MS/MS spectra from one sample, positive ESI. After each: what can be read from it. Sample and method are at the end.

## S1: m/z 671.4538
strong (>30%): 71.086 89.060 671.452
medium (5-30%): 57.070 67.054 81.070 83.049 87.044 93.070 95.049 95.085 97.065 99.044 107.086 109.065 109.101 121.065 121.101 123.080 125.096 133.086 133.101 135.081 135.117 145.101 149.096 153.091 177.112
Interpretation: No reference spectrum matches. Formula candidates: C40H63O8+ 0.24. Low-mass fragments fit 145.101 C11H13+, 135.117 C10H15+, 135.081 C9H11O+, 133.101 C10H13+, 121.101 C9H13+, 109.101 C8H13+, 109.065 C7H9O+, 107.086 C8H11+, 97.065 C6H9O+, 95.085 C7H11+, 95.049 C6H7O+, 93.070 C7H9+, 89.060 C4H9O2+, 87.044 C4H7O2+, 83.049 C5H7O+, 81.070 C6H9+, 71.086 C5H11+, 67.054 C5H7+, 57.070 C4H9+. Possible markers: 89.060 (polyethylene glycol unit). Retention time: 261 s.

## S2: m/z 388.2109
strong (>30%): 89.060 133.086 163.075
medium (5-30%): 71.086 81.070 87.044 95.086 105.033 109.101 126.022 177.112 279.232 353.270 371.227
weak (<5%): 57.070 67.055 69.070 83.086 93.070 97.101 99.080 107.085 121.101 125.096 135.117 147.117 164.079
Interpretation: Tentative composition C22H30NO5+. Retention time: 265 s.
Peaks:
  67.055 C5H7+
  69.070 C5H9+
  71.086 C5H11+
  81.070 C6H9+
  87.044 C4H7O2+
  93.070 C7H9+
  95.086 C7H11+
  97.101 C7H13+
  99.080 C6H11O+
  105.033 C7H5O+
  109.101 C8H13+
  121.101 C9H13+
  125.096 C8H13O+
  163.075 C10H11O2+

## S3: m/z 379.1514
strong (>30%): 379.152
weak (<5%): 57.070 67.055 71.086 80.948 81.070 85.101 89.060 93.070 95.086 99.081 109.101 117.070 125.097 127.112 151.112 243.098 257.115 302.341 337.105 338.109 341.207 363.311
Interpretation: Tentative composition C21H24NaO5+. Retention time: 285 s.
Peaks:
  57.070 C4H9+
  67.055 C5H7+
  71.086 C5H11+
  81.070 C6H9+
  85.101 C6H13+
  93.070 C7H9+
  95.086 C7H11+
  99.081 C6H11O+
  109.101 C8H13+
  117.070 C9H9+
  125.097 C8H13O+
  127.112 C8H15O+
  151.112 C10H15O+
  243.098 C13H16NaO3+
  257.115 C14H18NaO3+
  337.105 C18H18NaO5+ loss of C3H6
  379.152 precursor

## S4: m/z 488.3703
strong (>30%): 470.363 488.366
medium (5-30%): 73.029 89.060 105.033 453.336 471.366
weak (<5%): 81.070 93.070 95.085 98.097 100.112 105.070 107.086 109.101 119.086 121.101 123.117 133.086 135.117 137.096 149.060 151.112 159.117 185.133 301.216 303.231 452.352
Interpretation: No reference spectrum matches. Formula candidates: C28H51NNaO4+ 0.30. Low-mass fragments fit 151.112 C10H15O+, 109.101 C8H13+, 100.112 C6H14N+, 95.085 C7H11+, 89.060 C4H9O2+, 81.070 C6H9+, 73.029 C3H5O2+. Possible markers: 89.060 (polyethylene glycol unit). Retention time: 294 s.

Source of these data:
Source given for the study: environmental samples
Acquired on: Q Exactive
Preparation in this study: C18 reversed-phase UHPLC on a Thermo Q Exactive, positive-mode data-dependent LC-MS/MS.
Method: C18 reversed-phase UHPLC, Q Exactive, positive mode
Dataset: EMP 500 Metabolomics
Tags: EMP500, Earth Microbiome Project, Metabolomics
